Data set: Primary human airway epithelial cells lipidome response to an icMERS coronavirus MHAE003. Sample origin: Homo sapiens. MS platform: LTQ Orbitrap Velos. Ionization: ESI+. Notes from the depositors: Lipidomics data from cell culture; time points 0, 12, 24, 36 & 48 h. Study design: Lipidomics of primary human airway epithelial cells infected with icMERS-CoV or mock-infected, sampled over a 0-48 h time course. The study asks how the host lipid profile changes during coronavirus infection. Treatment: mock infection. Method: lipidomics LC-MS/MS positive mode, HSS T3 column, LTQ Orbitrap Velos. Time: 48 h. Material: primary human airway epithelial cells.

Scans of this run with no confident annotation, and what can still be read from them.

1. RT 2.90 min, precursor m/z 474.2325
474.2327, 52 [precursor]
298.2011, 2
286.1278, 3
260.1123, 83 [C11H18NO6+]
242.1380, 4 [C12H20NO4+]
236.1041, 7
220.0811, 5 [C8H14NO6+]
216.1226, 100 [C10H18NO4+]
203.0544, 3
176.0914, 7 [C7H14NO4+]
159.0649, 5 [C7H11O4+]
123.1166, 36 [C9H15+]
115.0387, 3
Result: Ion formula probably C22H36NO10+.

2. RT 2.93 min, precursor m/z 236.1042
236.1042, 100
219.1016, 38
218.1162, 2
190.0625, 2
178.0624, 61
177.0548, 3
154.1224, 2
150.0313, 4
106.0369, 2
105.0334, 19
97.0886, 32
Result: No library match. Formula candidates: C14H15NNaO+ (88% of fragment height).

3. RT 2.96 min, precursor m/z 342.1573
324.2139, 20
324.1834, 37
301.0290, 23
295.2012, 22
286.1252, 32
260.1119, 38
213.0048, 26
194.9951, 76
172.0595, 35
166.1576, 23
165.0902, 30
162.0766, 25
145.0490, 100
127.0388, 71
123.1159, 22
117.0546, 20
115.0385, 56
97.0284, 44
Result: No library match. No confident formula. Low-mass fragments fit 123.1159 C9H15+, 117.0546 C5H9O3+, 115.0385 C5H7O3+.

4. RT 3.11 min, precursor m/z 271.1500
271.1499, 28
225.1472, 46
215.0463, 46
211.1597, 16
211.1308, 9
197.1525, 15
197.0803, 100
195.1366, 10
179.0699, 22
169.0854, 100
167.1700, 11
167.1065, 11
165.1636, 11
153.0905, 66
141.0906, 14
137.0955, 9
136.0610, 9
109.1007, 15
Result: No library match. No confident formula. Low-mass fragments fit 109.1007 C8H13+.

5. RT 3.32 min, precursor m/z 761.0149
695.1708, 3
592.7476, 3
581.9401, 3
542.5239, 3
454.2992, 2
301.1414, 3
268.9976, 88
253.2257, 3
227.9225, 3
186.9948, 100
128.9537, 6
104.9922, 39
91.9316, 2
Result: Probably not a sample metabolite as such: salt cluster ion, C18H27O18Na10+.

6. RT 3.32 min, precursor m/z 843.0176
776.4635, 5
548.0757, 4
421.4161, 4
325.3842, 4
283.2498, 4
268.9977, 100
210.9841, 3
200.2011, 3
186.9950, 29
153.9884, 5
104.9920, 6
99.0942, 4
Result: Probably not a sample metabolite as such: salt cluster ion, C20H30O20Na11+.

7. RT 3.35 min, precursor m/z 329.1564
329.1576, 100 [precursor]
271.0951, 3
255.1194, 57 [C11H20NaO5+ loss of C3H6O2]
247.0909, 3
239.0878, 4 [C10H16NaO5+ loss of C4H10O2]
199.0365, 5
197.0776, 42 [C8H14NaO4+]
197.0568, 10
195.0983, 7 [C9H16NaO3+]
183.0621, 30 [C7H12NaO4+]
181.0829, 10 [C8H14NaO3+]
165.0519, 3 [C7H10NaO3+]
164.9199, 7
138.0647, 6
137.0569, 22 [C6H10NaO2+]
125.0208, 4 [C4H6NaO3+]
123.0413, 16 [C5H8NaO2+]
95.0468, 2
Result: C14H26NaO7+; most likely C14H26O7 as [M+Na]+. No structure assigned. A better scan would help confirm this.

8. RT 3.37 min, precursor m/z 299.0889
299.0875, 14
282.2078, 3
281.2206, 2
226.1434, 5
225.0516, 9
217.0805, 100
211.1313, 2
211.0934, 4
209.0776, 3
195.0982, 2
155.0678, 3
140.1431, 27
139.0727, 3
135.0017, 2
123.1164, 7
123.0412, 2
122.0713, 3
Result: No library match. No confident formula.

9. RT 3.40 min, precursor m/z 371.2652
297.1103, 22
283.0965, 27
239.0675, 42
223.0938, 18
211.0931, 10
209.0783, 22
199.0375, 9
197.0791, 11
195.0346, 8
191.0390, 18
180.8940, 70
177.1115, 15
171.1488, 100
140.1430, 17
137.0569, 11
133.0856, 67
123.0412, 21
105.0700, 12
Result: Likely siloxane background ion. A better scan would help confirm this.

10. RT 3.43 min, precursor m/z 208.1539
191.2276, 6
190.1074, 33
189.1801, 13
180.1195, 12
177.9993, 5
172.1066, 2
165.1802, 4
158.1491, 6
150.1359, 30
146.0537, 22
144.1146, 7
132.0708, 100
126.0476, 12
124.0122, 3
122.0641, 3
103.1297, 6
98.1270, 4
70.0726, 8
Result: Composition C9H22NO4+; not identified further. A better scan would help confirm this. Much of the strong signal is not assigned to this ion.

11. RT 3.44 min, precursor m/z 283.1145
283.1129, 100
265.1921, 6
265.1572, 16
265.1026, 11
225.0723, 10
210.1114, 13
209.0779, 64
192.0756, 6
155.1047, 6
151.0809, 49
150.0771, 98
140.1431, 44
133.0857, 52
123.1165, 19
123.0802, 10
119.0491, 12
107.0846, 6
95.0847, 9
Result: Composition C12H20NaO6+; not identified further. A better scan would help confirm this.

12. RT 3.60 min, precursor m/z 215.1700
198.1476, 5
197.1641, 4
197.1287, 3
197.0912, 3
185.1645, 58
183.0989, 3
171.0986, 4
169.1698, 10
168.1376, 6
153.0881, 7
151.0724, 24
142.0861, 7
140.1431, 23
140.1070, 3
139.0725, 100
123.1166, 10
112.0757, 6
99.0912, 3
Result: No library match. No confident formula. Low-mass fragments fit 140.1431 C9H18N+.

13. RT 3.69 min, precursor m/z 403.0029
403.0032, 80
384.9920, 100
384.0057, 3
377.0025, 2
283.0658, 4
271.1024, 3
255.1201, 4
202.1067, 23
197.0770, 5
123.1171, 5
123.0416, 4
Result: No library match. No confident formula. Losses from the precursor: H2O to 384.9920. Low-mass fragments fit 123.1171 C9H15+.

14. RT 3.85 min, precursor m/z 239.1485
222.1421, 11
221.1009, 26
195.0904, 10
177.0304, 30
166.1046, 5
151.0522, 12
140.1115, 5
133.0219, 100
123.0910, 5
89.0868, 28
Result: Ion formula probably C10H23O6+. A better scan would help confirm this. Much of the strong signal is not assigned to this ion.

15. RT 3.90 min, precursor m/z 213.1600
213.1589, 100 [precursor]
196.1691, 6
195.1401, 1
195.1011, 2
177.0909, 2
156.1014, 2 [C8H14NO2+ loss of C3H7N]
153.1383, 23 [C9H17N2+ loss of C2H4O2]
153.0911, 2 [C9H13O2+ loss of C2H8N2]
140.1428, 2 [C9H18N+ loss of C2H3NO2]
140.1067, 8 [C8H14NO+ loss of C3H7NO]
138.1274, 31 [C9H16N+ loss of C2H5NO2]
123.1166, 5 [C9H15+ loss of C2H6N2O2]
114.0911, 3 [C6H12NO+ loss of C5H9NO]
112.1119, 6 [C7H14N+]
98.0963, 20 [C6H12N+]
96.0807, 7 [C6H10N+]
95.0855, 1
91.0541, 3 [C7H7+]
Result: Ion formula probably C11H21N2O2+.
